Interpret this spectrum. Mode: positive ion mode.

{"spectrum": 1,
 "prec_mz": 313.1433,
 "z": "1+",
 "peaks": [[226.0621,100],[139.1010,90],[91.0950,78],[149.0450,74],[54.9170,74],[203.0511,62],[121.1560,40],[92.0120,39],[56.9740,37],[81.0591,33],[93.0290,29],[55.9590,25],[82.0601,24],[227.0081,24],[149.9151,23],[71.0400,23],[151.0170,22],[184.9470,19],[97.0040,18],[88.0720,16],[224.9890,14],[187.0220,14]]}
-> Best ion formula, uncertain: C19H21O4+. Some main peaks are unassigned, so the spectrum may be mixed. Elutes at 3055 s.

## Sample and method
Sample origin: Homo sapiens
MS platform: Orbitrap Eclipse
This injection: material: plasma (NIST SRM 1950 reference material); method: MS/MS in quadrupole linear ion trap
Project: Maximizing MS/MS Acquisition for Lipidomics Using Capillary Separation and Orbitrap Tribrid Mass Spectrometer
